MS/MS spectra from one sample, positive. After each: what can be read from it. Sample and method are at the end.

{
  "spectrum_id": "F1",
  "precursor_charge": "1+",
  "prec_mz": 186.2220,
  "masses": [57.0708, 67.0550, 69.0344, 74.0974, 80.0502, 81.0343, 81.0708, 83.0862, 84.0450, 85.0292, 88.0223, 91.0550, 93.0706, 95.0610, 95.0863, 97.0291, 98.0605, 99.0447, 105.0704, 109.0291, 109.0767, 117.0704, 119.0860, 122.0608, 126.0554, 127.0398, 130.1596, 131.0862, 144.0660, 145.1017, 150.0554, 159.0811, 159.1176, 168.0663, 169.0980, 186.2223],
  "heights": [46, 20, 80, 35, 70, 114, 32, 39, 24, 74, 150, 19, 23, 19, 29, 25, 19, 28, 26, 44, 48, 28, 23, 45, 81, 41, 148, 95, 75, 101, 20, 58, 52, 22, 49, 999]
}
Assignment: Tentative composition C12H28N+. tR 12.2 min.

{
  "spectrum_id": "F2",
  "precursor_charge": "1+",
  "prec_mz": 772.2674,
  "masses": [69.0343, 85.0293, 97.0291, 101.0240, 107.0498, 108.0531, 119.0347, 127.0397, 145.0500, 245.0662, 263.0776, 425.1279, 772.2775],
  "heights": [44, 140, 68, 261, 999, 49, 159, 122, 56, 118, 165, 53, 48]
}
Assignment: Likely formula C34H42O19 ([M+NH4]+, ion C34H46NO19+). tR 12.3 min.
Peak assignments: 772.2775: C34H46NO19+ (precursor); 263.0776: C10H15O8+; 245.0662: C10H13O7+; 145.0500: C6H9O4+; 127.0397: C6H7O3+; 119.0347: C4H7O4+; 107.0498: C7H7O+; 101.0240: C4H5O3+; 97.0291: C5H5O2+; 85.0293: C4H5O2+; 69.0343: C4H5O+

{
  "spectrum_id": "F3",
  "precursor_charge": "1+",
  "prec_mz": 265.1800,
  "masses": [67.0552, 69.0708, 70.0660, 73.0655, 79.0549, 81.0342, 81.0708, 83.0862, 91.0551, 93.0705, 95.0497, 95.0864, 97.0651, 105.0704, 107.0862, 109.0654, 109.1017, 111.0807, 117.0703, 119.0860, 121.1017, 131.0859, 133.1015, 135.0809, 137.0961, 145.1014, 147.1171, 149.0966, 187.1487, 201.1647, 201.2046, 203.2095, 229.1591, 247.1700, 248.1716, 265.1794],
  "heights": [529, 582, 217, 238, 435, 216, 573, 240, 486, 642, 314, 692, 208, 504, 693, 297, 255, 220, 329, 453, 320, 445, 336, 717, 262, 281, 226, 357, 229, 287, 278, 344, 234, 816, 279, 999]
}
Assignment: Mass differences fit H2O to 247.1700, 2 H2O to 229.1591, CH2O2 + H2O to 201.1647. Small ions: 149.0966 C10H13O+, 135.0809 C9H11O+, 133.1015 C10H13+, 131.0859 C10H11+, 121.1017 C9H13+, 119.0860 C9H11+, 117.0703 C9H9+, 111.0807 C7H11O+, 109.1017 C8H13+, 109.0654 C7H9O+, 107.0862 C8H11+, 105.0704 C8H9+, 97.0651 C6H9O+, 95.0864 C7H11+, 95.0497 C6H7O+, 93.0705 C7H9+, 91.0551 C7H7+, 83.0862 C6H11+, 81.0708 C6H9+, 81.0342 C5H5O+, 79.0549 C6H7+, 73.0655 C4H9O+. Often a marker: 91.0551 (benzyl or tropylium); isomers are possible. tR 12.3 min.

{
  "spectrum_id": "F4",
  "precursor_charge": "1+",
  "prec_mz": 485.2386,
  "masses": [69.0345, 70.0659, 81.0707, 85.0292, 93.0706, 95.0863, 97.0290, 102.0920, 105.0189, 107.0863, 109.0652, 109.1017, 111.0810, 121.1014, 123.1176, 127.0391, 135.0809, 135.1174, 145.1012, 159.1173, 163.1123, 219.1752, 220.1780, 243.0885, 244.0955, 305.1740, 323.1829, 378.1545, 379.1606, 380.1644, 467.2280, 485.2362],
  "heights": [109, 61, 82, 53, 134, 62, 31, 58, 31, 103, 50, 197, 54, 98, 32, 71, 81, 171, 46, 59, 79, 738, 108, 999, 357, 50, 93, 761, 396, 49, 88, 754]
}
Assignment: Small ions: 163.1123 C11H15O+, 159.1173 C12H15+, 135.1174 C10H15+, 135.0809 C9H11O+, 121.1014 C9H13+, 111.0810 C7H11O+, 109.1017 C8H13+, 107.0863 C8H11+, 102.0920 C5H12NO+, 95.0863 C7H11+, 93.0706 C7H9+, 85.0292 C4H5O2+, 81.0707 C6H9+, 70.0659 C4H8N+. tR 12.3 min.

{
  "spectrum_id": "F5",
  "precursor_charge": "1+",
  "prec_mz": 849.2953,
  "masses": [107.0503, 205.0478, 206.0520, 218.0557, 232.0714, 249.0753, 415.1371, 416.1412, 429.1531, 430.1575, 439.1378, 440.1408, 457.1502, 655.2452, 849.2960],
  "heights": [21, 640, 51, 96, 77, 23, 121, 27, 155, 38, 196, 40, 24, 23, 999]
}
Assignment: Likely formula C42H50O17 ([M+Na]+, ion C42H50NaO17+). tR 12.3 min.
Peak assignments: 849.2960: C42H50NaO17+ (precursor); 439.1378: C22H24NaO8+; 429.1531: C21H26NaO8+; 232.0714: C11H13NaO4+•; 218.0557: C10H11NaO4+•; 205.0478: C9H10NaO4+

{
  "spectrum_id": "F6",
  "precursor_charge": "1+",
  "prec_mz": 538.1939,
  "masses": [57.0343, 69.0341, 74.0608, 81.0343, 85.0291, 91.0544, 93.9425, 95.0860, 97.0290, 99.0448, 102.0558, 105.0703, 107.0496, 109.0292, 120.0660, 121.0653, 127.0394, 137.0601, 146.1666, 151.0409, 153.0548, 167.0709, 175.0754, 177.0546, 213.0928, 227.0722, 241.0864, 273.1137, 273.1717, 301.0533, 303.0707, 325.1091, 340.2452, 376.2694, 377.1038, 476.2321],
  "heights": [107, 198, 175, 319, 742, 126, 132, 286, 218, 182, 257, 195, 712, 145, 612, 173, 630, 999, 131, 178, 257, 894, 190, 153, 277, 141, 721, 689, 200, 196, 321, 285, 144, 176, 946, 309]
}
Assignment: Tentative composition C25H32NO12+. tR 12.3 min.
Peak assignments: 377.1038: C22H17O6+ loss of C3H15NO6; 325.1091: C19H17O5+; 273.1717: C14H25O5+; 273.1137: C16H17O4+; 241.0864: C15H13O3+; 227.0722: C14H11O3+; 213.0928: C14H13O2+; 177.0546: C10H9O3+; 175.0754: C11H11O2+; 167.0709: C9H11O3+; 153.0548: C8H9O3+; 137.0601: C8H9O2+; 127.0394: C6H7O3+; 121.0653: C8H9O+; 109.0292: C6H5O2+; 107.0496: C7H7O+; 105.0703: C8H9+; 99.0448: C5H7O2+; 97.0290: C5H5O2+; 95.0860: C7H11+; 91.0544: C7H7+; 85.0291: C4H5O2+; 81.0343: C5H5O+; 69.0341: C4H5O+; 57.0343: C3H5O+

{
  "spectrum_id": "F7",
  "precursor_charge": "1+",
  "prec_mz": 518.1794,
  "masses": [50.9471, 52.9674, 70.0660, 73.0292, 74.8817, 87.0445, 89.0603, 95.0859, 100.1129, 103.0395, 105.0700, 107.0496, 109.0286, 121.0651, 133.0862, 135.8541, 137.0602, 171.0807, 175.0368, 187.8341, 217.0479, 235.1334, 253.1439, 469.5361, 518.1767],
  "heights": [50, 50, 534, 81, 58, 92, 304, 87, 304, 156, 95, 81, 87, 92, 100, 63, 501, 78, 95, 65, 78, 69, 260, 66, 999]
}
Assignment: Small ions: 133.0862 C6H13O3+, 121.0651 C8H9O+, 109.0286 C6H5O2+, 107.0496 C7H7O+, 105.0700 C8H9+, 103.0395 C4H7O3+, 100.1129 C6H14N+, 95.0859 C7H11+, 89.0603 C4H9O2+, 87.0445 C4H7O2+, 73.0292 C3H5O2+. Often a marker: 133.0862 (polyethylene glycol unit), 89.0603 (polyethylene glycol unit); isomers are possible. tR 12.2 min.

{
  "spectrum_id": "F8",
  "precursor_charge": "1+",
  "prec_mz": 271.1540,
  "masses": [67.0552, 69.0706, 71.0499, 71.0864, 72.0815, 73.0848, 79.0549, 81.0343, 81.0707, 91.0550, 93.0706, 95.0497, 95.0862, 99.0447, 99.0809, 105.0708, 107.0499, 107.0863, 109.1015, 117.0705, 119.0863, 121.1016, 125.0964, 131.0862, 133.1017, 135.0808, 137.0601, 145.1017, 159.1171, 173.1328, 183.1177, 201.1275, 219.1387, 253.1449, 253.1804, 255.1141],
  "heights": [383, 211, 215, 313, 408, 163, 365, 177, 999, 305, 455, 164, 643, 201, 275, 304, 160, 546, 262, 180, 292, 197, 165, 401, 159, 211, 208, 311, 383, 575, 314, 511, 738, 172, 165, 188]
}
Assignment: Mass differences fit H2O to 253.1449, C6H10O4 to 125.0964, C6H10O5 to 109.1015. Small ions: 145.1017 C11H13+, 135.0808 C9H11O+, 133.1017 C10H13+, 131.0862 C10H11+, 125.0964 C8H13O+, 121.1016 C9H13+, 119.0863 C9H11+, 117.0705 C9H9+, 109.1015 C8H13+, 107.0863 C8H11+, 107.0499 C7H7O+, 105.0708 C8H9+, 99.0809 C6H11O+, 99.0447 C5H7O2+, 95.0862 C7H11+, 95.0497 C6H7O+, 93.0706 C7H9+, 91.0550 C7H7+, 81.0707 C6H9+, 81.0343 C5H5O+, 79.0549 C6H7+, 72.0815 C4H10N+, 71.0499 C4H7O+, 69.0706 C5H9+. Often a marker: 91.0550 (benzyl or tropylium); isomers are possible. tR 12.3 min.

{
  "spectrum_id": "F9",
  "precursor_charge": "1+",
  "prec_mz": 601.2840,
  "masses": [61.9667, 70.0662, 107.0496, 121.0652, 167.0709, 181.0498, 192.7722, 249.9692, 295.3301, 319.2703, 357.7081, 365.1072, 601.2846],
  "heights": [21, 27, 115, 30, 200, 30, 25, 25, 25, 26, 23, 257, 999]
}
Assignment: Small ions: 121.0652 C8H9O+, 107.0496 C7H7O+. tR 12.2 min.

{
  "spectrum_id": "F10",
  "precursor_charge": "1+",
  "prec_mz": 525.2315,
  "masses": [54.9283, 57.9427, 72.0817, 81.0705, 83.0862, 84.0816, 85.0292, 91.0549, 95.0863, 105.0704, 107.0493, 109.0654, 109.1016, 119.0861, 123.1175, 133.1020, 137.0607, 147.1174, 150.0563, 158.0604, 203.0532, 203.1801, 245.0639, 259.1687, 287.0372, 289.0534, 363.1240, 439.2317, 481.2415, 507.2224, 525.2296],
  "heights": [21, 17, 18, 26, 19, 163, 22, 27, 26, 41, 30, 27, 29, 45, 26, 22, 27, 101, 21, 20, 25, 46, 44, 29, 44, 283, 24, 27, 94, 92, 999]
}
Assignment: Mass differences fit H2O to 507.2224. Small ions: 147.1174 C11H15+, 137.0607 C8H9O2+, 133.1020 C10H13+, 123.1175 C9H15+, 119.0861 C9H11+, 109.1016 C8H13+, 109.0654 C7H9O+, 107.0493 C7H7O+, 105.0704 C8H9+, 95.0863 C7H11+, 91.0549 C7H7+, 85.0292 C4H5O2+, 84.0816 C5H10N+, 83.0862 C6H11+, 81.0705 C6H9+. Often a marker: 84.0816 (lysine or pipecolate immonium); isomers are possible. tR 12.3 min.

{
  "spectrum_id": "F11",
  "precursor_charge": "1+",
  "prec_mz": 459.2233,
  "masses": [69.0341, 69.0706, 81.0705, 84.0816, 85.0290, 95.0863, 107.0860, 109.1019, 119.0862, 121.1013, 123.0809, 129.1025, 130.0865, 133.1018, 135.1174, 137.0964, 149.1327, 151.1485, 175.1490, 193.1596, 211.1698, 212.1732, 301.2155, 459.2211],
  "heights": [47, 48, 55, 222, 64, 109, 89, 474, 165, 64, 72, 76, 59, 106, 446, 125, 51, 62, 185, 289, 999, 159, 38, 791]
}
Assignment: Mass differences fit C12H20O10 to 135.1174. Small ions: 137.0964 C9H13O+, 135.1174 C10H15+, 133.1018 C10H13+, 130.0865 C6H12NO2+, 129.1025 C6H13N2O+, 123.0809 C8H11O+, 119.0862 C9H11+, 109.1019 C8H13+, 107.0860 C8H11+, 95.0863 C7H11+, 85.0290 C4H5O2+, 84.0816 C5H10N+, 81.0705 C6H9+. Often a marker: 84.0816 (lysine or pipecolate immonium); isomers are possible. tR 12.2 min.

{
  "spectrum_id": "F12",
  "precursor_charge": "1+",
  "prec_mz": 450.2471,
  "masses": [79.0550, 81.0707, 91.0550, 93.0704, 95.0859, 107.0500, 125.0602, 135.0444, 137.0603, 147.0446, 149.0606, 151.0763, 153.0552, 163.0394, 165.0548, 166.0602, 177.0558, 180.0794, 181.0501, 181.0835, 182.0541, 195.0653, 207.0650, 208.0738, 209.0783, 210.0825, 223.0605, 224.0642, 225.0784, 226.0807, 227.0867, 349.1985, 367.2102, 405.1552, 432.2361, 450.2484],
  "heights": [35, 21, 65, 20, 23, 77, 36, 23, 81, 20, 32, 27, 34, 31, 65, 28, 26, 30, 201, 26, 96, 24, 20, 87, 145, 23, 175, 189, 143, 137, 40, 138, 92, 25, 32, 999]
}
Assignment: Tentative composition C22H37NNaO7+. Another ion of the same compound would help confirm this. tR 12.3 min.
Peak assignments: 450.2484: C22H37NNaO7+ (precursor); 367.2102: C18H32NaO6+ loss of C4H5NO; 223.0605: C11H11O5+; 195.0653: C10H11O4+; 181.0835: C8H14NaO3+; 181.0501: C9H9O4+; 177.0558: C10H9O3+; 165.0548: C9H9O3+; 163.0394: C9H7O3+; 153.0552: C8H9O3+; 151.0763: C9H11O2+; 149.0606: C9H9O2+; 147.0446: C9H7O2+; 137.0603: C8H9O2+; 135.0444: C8H7O2+; 125.0602: C7H9O2+; 107.0500: C7H7O+; 95.0859: C7H11+; 93.0704: C7H9+; 91.0550: C7H7+; 81.0707: C6H9+; 79.0550: C6H7+

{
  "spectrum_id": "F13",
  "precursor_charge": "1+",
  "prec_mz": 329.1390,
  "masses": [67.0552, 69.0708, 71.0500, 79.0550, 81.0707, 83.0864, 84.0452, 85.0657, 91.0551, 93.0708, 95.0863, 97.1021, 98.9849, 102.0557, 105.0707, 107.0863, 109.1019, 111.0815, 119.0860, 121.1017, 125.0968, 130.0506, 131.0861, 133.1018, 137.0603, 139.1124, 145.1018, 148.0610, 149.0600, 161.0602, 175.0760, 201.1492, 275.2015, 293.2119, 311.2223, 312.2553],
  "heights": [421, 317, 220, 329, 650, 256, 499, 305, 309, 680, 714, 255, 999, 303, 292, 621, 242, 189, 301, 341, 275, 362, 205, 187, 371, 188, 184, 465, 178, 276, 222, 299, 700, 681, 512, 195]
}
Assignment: Tentative composition C19H21O5+. Another ion of the same compound would help confirm this. tR 12.2 min.
Peak assignments: 175.0760: C11H11O2+ loss of C8H10O3; 161.0602: C10H9O2+ loss of C9H12O3; 149.0600: C9H9O2+ loss of C10H12O3; 145.1018: C11H13+ loss of C8H8O5; 139.1124: C9H15O+ loss of C10H6O4; 137.0603: C8H9O2+ loss of C11H12O3; 133.1018: C10H13+ loss of C9H8O5; 131.0861: C10H11+ loss of C9H10O5; 125.0968: C8H13O+; 121.1017: C9H13+; 119.0860: C9H11+; 111.0815: C7H11O+; 109.1019: C8H13+; 107.0863: C8H11+; 105.0707: C8H9+; 97.1021: C7H13+; 95.0863: C7H11+; 93.0708: C7H9+; 91.0551: C7H7+; 85.0657: C5H9O+; 83.0864: C6H11+; 81.0707: C6H9+; 79.0550: C6H7+; 71.0500: C4H7O+; 69.0708: C5H9+; 67.0552: C5H7+

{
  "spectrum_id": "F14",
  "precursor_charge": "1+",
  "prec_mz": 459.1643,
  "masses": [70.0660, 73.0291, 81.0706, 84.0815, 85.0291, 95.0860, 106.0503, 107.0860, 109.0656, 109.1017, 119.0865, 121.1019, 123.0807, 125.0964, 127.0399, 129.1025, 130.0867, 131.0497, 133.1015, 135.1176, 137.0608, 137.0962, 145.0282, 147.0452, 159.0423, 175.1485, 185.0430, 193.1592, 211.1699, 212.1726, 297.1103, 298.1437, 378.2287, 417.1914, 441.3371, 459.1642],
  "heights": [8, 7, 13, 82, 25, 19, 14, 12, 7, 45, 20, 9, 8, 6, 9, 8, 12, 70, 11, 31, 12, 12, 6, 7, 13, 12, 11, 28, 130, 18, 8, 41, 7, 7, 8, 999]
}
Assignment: Small ions: 137.0608 C8H9O2+, 135.1176 C10H15+, 133.1015 C10H13+, 130.0867 C6H12NO2+, 129.1025 C6H13N2O+, 127.0399 C6H7O3+, 123.0807 C8H11O+, 121.1019 C9H13+, 119.0865 C9H11+, 109.1017 C8H13+, 109.0656 C7H9O+, 107.0860 C8H11+, 106.0503 C3H8NO3+, 95.0860 C7H11+, 85.0291 C4H5O2+, 84.0815 C5H10N+, 81.0706 C6H9+, 73.0291 C3H5O2+, 70.0660 C4H8N+. Often a marker: 84.0815 (lysine or pipecolate immonium); isomers are possible. tR 12.3 min.

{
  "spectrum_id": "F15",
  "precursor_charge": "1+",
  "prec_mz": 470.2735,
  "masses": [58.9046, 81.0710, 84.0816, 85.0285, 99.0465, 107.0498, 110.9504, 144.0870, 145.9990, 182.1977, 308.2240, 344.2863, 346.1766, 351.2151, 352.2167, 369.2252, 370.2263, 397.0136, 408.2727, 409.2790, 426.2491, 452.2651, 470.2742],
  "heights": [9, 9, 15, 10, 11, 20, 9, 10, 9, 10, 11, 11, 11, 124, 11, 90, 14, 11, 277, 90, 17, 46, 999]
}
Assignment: Likely formula C22H41NO8 ([M+Na]+, ion C22H41NNaO8+). tR 12.2 min.

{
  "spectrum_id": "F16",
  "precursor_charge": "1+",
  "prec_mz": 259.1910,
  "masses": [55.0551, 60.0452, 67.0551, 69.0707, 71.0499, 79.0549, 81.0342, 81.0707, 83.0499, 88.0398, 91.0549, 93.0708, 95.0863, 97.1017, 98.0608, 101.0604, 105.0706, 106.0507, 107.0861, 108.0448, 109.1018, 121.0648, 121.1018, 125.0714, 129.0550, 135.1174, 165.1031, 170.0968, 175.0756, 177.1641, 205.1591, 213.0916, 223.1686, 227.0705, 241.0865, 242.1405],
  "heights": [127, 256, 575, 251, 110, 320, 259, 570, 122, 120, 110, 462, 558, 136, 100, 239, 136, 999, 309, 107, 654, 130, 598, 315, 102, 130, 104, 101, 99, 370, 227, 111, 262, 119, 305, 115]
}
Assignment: Tentative composition C14H27O4+. tR 12.3 min.
Peak assignments: 205.1591: C14H21O+ loss of 3 H2O; 177.1641: C13H21+ loss of CH6O4; 135.1174: C10H15+ loss of C4H12O4; 129.0550: C6H9O3+ loss of C8H18O; 121.1018: C9H13+ loss of C5H14O4; 121.0648: C8H9O+ loss of C6H18O3; 109.1018: C8H13+ loss of C6H14O4; 107.0861: C8H11+ loss of C6H16O4; 105.0706: C8H9+ loss of C6H18O4; 101.0604: C5H9O2+ loss of C9H18O2; 97.1017: C7H13+ loss of C7H14O4; 95.0863: C7H11+ loss of C7H16O4; 93.0708: C7H9+ loss of C7H18O4; 91.0549: C7H7+ loss of C7H20O4; 83.0499: C5H7O+ loss of C9H20O3; 81.0707: C6H9+ loss of C8H18O4; 81.0342: C5H5O+ loss of C9H22O3; 79.0549: C6H7+ loss of C8H20O4; 71.0499: C4H7O+ loss of C10H20O3; 69.0707: C5H9+ loss of C9H18O4; 67.0551: C5H7+ loss of C9H20O4; 55.0551: C4H7+

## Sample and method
Species: Cyrtopodium glutiniferum
MS platform: Q Exactive Plus
Preparation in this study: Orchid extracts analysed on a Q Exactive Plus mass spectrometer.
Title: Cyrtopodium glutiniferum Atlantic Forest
